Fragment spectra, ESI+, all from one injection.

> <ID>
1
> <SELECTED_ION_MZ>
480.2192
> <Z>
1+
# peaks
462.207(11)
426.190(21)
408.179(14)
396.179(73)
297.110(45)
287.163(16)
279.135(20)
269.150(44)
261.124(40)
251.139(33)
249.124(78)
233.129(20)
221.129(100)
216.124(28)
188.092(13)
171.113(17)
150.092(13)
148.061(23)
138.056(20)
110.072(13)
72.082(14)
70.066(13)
Precursor loses 3 H2O to 426.190. Fragments with one fitting formula: 171.113 C8H15N2O2+, 150.092 C9H12NO+, 138.056 C7H8NO2+, 110.072 C5H8N3+. Elutes at 293 s.

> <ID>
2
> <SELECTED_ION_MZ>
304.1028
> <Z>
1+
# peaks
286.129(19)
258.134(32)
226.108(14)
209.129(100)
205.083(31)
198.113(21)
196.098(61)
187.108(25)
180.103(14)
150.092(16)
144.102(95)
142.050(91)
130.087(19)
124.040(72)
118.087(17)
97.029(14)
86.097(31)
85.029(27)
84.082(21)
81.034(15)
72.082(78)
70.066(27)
Assigned ions: 196.098 C10H14NO3+, 144.102 C7H14NO2+, 142.050 C6H8NO3+, 124.040 C6H6NO2+, 86.097 C5H12N+, 72.082 C4H10N+. Ion C12H18NO8+, likely [M+H]+ of C12H17NO8; structure open. Elutes at 293 s.

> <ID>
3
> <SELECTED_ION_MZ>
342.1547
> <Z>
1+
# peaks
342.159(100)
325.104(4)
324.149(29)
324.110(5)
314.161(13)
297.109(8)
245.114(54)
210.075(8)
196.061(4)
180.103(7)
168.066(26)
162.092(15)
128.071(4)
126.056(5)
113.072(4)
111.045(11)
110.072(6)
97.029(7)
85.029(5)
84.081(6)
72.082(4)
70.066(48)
Tentative composition C17H20N5O3+. The call may need more than this one scan. Elutes at 293 s.

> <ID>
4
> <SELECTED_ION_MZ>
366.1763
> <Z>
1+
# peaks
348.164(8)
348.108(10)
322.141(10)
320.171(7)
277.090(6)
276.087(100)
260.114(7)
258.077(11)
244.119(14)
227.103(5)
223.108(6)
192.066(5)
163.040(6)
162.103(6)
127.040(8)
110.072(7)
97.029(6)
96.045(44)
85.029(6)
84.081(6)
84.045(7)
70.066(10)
Formula candidates: C16H24N5O5+, score 0.35. Fragments with one fitting formula: 127.040 C6H7O3+, 110.072 C5H8N3+, 96.045 C5H6NO+, 85.029 C4H5O2+, 84.045 C4H6NO+. Elutes at 293 s.

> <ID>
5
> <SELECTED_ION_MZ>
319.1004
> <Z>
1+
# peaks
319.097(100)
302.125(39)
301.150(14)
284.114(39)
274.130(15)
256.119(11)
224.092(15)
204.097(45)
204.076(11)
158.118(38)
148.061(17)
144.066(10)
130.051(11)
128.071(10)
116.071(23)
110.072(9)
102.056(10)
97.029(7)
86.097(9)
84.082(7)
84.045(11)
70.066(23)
Fragments with one fitting formula: 148.061 C5H10NO4+, 130.051 C5H8NO3+, 116.071 C5H10NO2+, 84.045 C4H6NO+, 70.066 C4H8N+. Elutes at 293 s.

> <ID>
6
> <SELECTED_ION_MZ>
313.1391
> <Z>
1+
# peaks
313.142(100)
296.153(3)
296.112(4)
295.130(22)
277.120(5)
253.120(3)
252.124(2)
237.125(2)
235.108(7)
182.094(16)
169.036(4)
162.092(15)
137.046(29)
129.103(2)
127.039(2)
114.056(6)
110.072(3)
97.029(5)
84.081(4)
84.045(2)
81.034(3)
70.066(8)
Tentative composition C14H21N2O6+. This ion alone may not settle the call. Elutes at 293 s.

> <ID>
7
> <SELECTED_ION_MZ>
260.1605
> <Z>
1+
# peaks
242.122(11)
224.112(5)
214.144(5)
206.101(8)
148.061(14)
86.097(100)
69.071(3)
Peaks explained: 148.061 C5H10NO4+, 86.097 C5H12N+. Tentative composition C11H22N3O4+. Elutes at 293 s.

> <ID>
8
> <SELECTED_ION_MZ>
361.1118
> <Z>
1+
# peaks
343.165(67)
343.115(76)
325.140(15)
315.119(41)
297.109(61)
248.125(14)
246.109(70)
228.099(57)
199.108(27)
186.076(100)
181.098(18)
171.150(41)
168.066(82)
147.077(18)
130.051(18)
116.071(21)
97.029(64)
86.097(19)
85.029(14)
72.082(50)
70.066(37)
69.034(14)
Fragments with one fitting formula: 116.071 C5H10NO2+, 97.029 C5H5O2+, 86.097 C5H12N+, 72.082 C4H10N+, 70.066 C4H8N+. Elutes at 292 s.

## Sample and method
Source given for the study: cereal vinegar sediment (food)
Acquired on: Q Exactive HF-X
This injection: extract: 80% methanol; method: positive mode, HSS T3, Q Exactive HF-X; material: cereal vinegar sediment
Study: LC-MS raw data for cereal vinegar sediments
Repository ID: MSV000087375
